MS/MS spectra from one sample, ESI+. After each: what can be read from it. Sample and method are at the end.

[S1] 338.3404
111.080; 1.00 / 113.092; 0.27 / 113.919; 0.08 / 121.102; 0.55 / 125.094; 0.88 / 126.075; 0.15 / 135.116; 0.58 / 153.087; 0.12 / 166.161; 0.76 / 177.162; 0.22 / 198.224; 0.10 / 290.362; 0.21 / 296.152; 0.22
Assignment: Ion formula probably C22H44NO+. A better scan would help confirm this. Eluted at 1429 s.

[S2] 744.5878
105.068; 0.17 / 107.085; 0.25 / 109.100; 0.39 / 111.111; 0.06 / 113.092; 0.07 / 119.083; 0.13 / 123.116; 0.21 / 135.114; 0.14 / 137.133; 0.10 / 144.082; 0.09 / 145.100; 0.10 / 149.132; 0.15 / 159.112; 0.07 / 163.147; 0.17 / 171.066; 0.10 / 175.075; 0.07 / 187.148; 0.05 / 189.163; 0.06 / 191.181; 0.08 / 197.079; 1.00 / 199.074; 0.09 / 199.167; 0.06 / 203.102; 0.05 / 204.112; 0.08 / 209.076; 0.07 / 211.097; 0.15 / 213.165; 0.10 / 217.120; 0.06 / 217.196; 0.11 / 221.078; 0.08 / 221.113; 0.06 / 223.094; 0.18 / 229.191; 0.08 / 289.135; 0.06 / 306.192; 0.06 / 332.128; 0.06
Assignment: Likely formula C42H79O7P ([M+NH4]+, ion C42H83NO7P+). Class: Glycerophospholipids. Eluted at 1429 s.
Peak formulas, by exact mass: m/z 199.074 C13H11O2+; m/z 197.079 C10H13O4+; m/z 189.163 C14H21+; m/z 187.148 C14H19+; m/z 175.075 C11H11O2+; m/z 163.147 C12H19+; m/z 149.132 C11H17+; m/z 145.100 C11H13+; m/z 137.133 C10H17+; m/z 123.116 C9H15+; m/z 109.100 C8H13+; m/z 107.085 C8H11+; m/z 105.068 C8H9+

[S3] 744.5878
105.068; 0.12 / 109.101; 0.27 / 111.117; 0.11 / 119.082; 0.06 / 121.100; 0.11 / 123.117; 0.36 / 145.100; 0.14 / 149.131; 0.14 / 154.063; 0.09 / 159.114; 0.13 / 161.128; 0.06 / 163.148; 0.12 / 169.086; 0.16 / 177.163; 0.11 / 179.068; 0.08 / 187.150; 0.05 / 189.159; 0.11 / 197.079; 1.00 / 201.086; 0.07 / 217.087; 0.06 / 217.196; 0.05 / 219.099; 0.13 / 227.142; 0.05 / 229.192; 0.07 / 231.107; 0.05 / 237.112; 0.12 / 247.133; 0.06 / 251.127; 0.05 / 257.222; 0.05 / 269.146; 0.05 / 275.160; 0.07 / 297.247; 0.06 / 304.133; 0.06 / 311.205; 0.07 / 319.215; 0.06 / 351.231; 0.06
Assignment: Likely formula C42H79O7P ([M+NH4]+, ion C42H83NO7P+). Class: Glycerophospholipids. Eluted at 1434 s.
Peak formulas, by exact mass: m/z 351.231 C24H31O2+; m/z 251.127 C14H19O4+; m/z 227.142 C16H19O+; m/z 197.079 C10H13O4+; m/z 177.163 C13H21+; m/z 163.148 C12H19+; m/z 154.063 C4H13NO3P+; m/z 149.131 C11H17+; m/z 145.100 C11H13+; m/z 123.117 C9H15+; m/z 111.117 C8H15+; m/z 109.101 C8H13+

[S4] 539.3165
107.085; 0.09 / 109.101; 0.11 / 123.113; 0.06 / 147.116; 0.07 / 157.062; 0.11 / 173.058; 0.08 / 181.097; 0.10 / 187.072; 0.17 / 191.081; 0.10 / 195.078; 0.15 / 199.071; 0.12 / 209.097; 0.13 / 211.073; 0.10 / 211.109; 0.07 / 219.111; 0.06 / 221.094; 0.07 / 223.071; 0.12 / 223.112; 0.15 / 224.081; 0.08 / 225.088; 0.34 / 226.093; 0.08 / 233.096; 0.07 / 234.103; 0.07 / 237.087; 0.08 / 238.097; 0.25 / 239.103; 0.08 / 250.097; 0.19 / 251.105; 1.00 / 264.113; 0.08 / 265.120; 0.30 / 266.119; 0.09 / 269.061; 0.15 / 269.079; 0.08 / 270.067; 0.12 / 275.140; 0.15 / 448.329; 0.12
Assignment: Small ions: 147.116 C11H15+, 109.101 C8H13+, 107.085 C8H11+. Eluted at 1437 s.

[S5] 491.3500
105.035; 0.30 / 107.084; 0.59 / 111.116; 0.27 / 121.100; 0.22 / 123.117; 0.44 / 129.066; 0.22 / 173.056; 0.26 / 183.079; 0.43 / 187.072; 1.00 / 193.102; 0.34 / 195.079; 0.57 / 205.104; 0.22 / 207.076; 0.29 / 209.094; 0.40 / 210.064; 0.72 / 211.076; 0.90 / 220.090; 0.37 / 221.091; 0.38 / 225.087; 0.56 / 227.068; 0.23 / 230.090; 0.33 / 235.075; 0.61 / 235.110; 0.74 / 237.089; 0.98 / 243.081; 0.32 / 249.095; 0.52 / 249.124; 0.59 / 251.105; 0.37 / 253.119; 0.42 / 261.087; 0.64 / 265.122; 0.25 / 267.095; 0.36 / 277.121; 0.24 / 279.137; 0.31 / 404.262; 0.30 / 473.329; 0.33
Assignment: Small ions: 129.066 C5H9N2O2+, 121.100 C9H13+, 111.116 C8H15+. Eluted at 1438 s.

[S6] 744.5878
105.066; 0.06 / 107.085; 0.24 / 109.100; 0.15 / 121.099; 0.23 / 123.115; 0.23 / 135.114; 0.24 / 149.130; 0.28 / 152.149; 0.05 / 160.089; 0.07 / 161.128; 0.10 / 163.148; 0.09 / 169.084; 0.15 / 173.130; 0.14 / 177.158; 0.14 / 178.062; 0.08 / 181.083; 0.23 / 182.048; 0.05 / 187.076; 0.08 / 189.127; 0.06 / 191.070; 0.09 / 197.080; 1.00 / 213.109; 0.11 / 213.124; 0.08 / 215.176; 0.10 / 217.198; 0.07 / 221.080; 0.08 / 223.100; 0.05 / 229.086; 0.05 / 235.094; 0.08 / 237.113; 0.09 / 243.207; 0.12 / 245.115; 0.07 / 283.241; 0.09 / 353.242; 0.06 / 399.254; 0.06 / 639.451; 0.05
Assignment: A weak lead: PA O-39:3, C42H79O7P, [M+NH4]+. Eluted at 1443 s.

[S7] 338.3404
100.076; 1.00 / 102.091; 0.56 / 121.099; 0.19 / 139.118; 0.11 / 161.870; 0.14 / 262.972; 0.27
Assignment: Composition C22H44NO+; not identified further. A better scan would help confirm this. Eluted at 1444 s.

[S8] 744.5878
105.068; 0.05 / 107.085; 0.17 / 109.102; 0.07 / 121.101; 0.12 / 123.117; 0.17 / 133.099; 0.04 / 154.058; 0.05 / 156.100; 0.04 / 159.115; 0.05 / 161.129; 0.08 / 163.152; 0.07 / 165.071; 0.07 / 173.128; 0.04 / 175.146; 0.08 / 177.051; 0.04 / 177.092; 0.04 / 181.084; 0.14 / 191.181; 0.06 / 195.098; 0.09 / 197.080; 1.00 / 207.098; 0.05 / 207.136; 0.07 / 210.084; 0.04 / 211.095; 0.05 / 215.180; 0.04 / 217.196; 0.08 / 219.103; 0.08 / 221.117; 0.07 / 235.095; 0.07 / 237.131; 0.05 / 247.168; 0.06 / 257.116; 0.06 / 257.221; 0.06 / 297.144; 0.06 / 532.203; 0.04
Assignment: Ion formula probably C42H83NO7P+. Eluted at 1447 s.
Peak formulas, by exact mass: m/z 297.144 C12H26O6P+; m/z 257.116 C16H17O3+; m/z 247.168 C16H23O2+; m/z 235.095 C13H15O4+; m/z 221.117 C13H17O3+; m/z 211.095 C11H15O4+; m/z 197.080 C10H13O4+; m/z 121.101 C9H13+; m/z 109.102 C8H13+; m/z 107.085 C8H11+

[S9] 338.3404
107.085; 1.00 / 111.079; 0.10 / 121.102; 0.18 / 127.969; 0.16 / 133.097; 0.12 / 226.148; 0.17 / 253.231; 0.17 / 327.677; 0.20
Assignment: Composition C22H44NO+; not identified further. Eluted at 1454 s.

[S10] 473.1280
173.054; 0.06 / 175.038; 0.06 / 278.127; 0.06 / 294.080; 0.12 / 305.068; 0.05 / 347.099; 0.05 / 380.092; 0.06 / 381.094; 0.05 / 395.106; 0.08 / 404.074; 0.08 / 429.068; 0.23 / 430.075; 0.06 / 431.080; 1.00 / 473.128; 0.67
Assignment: Neutral losses: C3H6 to 431.080. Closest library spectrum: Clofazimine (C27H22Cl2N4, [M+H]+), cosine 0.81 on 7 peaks; too weak to name it. Eluted at 1461 s.

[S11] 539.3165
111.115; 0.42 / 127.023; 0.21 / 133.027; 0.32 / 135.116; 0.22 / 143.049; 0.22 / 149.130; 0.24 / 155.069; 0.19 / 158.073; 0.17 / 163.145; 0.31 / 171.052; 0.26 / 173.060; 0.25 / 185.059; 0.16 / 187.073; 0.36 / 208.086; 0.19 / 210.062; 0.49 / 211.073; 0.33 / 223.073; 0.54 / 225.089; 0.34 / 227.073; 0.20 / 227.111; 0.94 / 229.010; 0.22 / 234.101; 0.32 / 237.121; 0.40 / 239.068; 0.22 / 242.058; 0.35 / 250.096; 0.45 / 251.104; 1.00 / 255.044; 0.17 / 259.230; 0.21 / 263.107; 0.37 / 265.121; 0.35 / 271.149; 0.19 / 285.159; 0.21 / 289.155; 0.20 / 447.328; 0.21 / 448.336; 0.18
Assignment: Small ions: 155.069 C8H11O3+, 135.116 C10H15+. Eluted at 1462 s.

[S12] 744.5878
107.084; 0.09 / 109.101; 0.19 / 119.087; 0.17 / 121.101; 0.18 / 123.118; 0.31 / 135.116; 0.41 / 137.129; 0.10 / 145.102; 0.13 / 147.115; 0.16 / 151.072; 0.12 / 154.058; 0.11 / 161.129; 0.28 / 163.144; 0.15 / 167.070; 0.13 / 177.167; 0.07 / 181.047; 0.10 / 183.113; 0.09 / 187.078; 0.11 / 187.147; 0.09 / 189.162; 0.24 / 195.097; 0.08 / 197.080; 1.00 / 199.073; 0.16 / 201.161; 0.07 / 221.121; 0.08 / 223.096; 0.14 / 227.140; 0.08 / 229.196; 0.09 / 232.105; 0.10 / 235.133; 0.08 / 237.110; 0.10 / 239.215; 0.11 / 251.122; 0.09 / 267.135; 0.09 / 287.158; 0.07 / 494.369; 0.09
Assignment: Ion formula probably C42H83NO7P+. Class: Glycerophospholipids. Eluted at 1471 s.
Peak formulas, by exact mass: m/z 267.135 C11H24O5P+; m/z 237.110 C13H17O4+; m/z 235.133 C14H19O3+; m/z 227.140 C9H24O4P+; m/z 223.096 C12H15O4+; m/z 199.073 C6H16O5P+; m/z 197.080 C10H13O4+; m/z 189.162 C14H21+; m/z 187.147 C14H19+; m/z 183.113 C7H20O3P+; m/z 167.070 C9H11O3+; m/z 147.115 C11H15+; m/z 135.116 C10H15+; m/z 121.101 C9H13+; m/z 109.101 C8H13+; m/z 107.084 C8H11+

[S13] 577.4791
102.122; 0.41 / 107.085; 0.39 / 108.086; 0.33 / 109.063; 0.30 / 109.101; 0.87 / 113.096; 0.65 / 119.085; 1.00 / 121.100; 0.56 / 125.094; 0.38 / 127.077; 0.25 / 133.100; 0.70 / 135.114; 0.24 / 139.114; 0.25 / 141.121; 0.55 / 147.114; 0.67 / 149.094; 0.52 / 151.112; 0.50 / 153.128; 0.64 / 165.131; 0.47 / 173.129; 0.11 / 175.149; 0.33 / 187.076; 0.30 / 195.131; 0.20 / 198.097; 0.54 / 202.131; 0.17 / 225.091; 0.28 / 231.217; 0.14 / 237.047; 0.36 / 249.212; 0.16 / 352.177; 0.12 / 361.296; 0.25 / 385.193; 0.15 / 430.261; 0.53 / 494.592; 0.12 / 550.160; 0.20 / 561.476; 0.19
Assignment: Small ions: 133.100 C10H13+, 119.085 C9H11+, 109.101 C8H13+, 107.085 C8H11+. Eluted at 1472 s.

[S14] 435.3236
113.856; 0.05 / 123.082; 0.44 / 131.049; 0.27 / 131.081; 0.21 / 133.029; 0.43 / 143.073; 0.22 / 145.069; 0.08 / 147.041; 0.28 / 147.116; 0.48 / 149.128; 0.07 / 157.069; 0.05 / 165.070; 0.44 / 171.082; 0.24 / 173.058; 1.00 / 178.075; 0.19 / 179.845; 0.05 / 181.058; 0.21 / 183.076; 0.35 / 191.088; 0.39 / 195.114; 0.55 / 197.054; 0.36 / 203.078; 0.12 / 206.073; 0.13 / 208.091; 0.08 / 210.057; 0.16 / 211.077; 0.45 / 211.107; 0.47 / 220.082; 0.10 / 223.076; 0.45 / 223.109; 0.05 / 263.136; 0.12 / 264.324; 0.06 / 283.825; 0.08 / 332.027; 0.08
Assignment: Small ions: 147.116 C11H15+, 131.081 C5H11N2O2+. Eluted at 1473 s.

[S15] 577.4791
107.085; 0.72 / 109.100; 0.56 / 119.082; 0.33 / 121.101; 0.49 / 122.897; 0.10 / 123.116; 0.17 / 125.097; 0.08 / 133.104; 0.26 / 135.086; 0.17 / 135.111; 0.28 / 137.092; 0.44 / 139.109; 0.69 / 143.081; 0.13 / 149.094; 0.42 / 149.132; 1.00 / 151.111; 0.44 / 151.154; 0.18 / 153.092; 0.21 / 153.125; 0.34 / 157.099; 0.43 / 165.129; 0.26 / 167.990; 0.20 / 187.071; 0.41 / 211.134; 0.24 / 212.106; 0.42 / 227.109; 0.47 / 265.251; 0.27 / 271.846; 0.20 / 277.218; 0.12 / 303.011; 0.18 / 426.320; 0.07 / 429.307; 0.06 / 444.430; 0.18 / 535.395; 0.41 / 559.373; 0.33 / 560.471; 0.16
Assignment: Small ions: 151.111 C10H15O+, 149.132 C11H17+, 143.081 C6H11N2O2+, 123.116 C9H15+, 121.101 C9H13+, 107.085 C8H11+. Eluted at 1478 s.

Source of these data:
Organism listed for the study: Environmental
Instrument: Agilent 6545 LC/Q-TOF
Medium: GAM medium
Treatment: Clofazimine
Title: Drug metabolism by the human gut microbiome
Keywords: Human microbiome, drug metabolism
MassIVE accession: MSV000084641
